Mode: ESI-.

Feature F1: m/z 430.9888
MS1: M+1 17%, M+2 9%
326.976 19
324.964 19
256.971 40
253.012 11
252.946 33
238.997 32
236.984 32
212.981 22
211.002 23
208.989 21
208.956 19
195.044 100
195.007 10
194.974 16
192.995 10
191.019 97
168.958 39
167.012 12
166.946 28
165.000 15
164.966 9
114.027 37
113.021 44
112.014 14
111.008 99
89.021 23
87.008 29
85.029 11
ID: Not annotated. It comes off at 96 s. Collision energy 35.

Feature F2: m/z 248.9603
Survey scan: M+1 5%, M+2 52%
192.928 2
174.918 5
154.973 24 C2F4NaO2- (C2F2O2 lost)
151.025 4
112.985 94 C2F3O2- (C2F3NaO2 lost)
111.008 6
110.983 2
96.969 4
96.960 34
87.008 4
85.029 2
68.995 100 CF3- (C3F3NaO4 lost)
60.987 20
58.991 14
44.998 3
ID: Ion formula probably C4F6NaO4-. This ion alone may not settle the call. It comes off at 102 s. Collision energy 35.

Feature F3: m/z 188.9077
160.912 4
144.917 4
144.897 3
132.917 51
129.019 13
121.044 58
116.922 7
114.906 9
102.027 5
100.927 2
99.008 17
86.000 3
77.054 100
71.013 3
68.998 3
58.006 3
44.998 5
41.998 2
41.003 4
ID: Reads as inorganic or metal-containing ion. This scan alone may not settle the call. The spectrum may be mixed. It comes off at 105 s. Collision energy 35.

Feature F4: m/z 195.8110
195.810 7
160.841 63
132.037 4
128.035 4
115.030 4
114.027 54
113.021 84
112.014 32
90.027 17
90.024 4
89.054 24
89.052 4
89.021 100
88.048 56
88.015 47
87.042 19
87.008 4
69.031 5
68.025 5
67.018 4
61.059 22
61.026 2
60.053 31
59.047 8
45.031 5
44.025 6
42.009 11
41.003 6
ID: Not annotated. It comes off at 103 s. Collision energy 35.

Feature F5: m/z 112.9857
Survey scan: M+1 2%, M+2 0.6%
68.995 100 CF3- (CO2 lost)
44.998 10
ID: Ion formula C2F3O2-; adduct and structure open. Likely class: Carboxylic acids and derivatives. Possibly formed in the source. It comes off at 98 s. Collision energy 35.

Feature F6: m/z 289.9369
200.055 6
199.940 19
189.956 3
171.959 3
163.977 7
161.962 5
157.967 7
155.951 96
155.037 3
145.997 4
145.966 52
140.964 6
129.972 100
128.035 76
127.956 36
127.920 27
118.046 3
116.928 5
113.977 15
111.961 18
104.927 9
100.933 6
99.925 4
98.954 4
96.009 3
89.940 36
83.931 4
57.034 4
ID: Reads as inorganic or metal-containing ion. It comes off at 97 s. Collision energy 35.

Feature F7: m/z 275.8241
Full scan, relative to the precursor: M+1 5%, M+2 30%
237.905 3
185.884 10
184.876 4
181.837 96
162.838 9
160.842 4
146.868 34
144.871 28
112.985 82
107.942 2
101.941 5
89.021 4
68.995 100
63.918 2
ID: Reads as inorganic or metal-containing ion. It comes off at 104 s. Collision energy 35.

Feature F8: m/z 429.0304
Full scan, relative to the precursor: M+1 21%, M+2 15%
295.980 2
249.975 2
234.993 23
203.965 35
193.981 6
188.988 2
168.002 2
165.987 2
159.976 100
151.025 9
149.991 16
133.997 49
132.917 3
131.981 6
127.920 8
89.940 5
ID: Reads as inorganic or metal-containing ion. It comes off at 100 s. Collision energy 35.

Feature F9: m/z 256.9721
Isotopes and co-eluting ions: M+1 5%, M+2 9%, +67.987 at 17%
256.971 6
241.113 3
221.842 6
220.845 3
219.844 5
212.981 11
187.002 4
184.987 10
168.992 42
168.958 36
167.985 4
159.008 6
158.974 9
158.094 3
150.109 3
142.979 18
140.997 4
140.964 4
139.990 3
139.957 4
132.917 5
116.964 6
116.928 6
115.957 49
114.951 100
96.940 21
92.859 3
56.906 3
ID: Reads as inorganic or metal-containing ion. It comes off at 96 s. Collision energy 35.

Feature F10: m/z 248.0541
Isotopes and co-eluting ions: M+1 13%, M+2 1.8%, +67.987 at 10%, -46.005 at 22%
202.048 14 C9H9NNaO3- (CH2O2 lost)
180.066 87 C9H10NO3- (CHNaO2 lost)
163.039 28 C9H7O3- (CH4NNaO2 lost)
154.973 8
151.026 4
128.035 15 C5H6NO3- (C5H5NaO2 lost)
119.050 45 C8H7O- (C2H4NNaO4 lost)
112.985 22 C2H2NaO4- (C8H9NO lost)
107.050 16 C7H7O- (C3H4NNaO4 lost)
106.042 8
96.960 100
93.034 20 C6H5O- (C4H6NNaO4 lost)
78.959 3
74.024 4 C2H4NO2- (C8H7NaO3 lost)
72.009 29 C2H2NO2- (C8H9NaO3 lost)
68.995 28 CH2NaO2- (C9H9NO3 lost)
60.987 4
58.991 4
58.966 3
47.982 3
44.998 13 CHO2-
ID: Ion formula C10H11NNaO5-; adduct and structure open. Likely class: Carboxylic acids and derivatives. This ion alone may not settle the call. It comes off at 100 s. Collision energy 35.

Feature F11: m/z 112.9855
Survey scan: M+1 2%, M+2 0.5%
68.995 100 CF3- (CO2 lost)
ID: Ion formula C2F3O2-; adduct and structure open. Possibly formed in the source. It comes off at 104 s. Collision energy 35.

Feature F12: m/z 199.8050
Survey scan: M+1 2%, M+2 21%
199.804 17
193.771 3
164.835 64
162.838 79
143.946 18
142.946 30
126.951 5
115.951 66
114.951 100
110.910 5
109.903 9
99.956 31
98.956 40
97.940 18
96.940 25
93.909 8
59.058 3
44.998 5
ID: Reads as inorganic or metal-containing ion. It comes off at 103 s. Collision energy 35.

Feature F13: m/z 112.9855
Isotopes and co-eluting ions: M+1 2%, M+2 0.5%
68.995 100 CF3- (CO2 lost)
ID: [M-H]- of C2HF3O2, probably Trifluoroacetic acid, O=C(O)C(F)(F)F. This scan alone may not settle the call. It comes off at 101 s. Collision energy 35.
Ranked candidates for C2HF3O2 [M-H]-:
  Trifluoroacetic acid, O=C(O)C(F)(F)F 78%
  something else 22%

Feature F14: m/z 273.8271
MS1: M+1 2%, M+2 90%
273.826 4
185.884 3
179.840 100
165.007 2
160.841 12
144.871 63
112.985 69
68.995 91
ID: Reads as inorganic or metal-containing ion. It comes off at 103 s. Collision energy 35.

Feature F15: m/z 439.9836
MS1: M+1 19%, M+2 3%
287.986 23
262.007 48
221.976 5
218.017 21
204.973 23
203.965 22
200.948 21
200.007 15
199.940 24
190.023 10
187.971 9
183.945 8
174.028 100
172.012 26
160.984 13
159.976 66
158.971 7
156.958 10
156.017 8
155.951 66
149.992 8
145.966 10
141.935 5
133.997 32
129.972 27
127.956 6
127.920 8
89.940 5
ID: Probably not a sample metabolite as such: iron adduct ion, FeC11H16N2O11S-. It comes off at 96 s. Collision energy 35.

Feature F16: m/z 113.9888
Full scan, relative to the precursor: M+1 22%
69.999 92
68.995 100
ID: [M-H]- of C2HF3O2, probably Trifluoroacetic acid, O=C(O)C(F)(F)F. Likely class: Carboxylic acids and derivatives. What was isolated is the M+1 isotope of that ion. It comes off at 101 s. Collision energy 35.

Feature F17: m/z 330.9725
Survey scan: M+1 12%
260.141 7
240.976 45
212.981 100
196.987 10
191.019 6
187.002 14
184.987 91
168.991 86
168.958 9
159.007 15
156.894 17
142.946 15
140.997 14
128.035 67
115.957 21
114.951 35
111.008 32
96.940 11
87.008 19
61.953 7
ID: Reads as inorganic or metal-containing ion. It comes off at 98 s. Collision energy 35.

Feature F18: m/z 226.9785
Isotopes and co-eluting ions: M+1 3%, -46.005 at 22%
112.985 34 C2F3O2- (C2HF3O2 lost)
68.995 100 CF3- (C3HF3O4 lost)
ID: Ion formula probably C4HF6O4-. It comes off at 102 s. Collision energy 35.

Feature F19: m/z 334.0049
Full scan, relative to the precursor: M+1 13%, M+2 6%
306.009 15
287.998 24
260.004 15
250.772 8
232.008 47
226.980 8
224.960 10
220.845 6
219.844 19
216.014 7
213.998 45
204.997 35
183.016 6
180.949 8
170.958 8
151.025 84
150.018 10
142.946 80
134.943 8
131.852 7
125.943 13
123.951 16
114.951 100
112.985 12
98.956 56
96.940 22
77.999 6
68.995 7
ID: Neutral losses: CO to 306.009, CH2O2 to 287.998, C2H2O3 to 260.004. It comes off at 100 s. Collision energy 35.

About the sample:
Organism: Homo sapiens
MS platform: Thermo Orbitrap Fusion Lumos Tribrid
Sample: treatment: CD19 CAR T cell therapy; time: day 28 after CAR T infusion; material: bone marrow serum; clinical group: leukemia, short-term responder to CD19 CAR T therapy; method: reversed-phase negative; outcome: Short term responders
Dataset: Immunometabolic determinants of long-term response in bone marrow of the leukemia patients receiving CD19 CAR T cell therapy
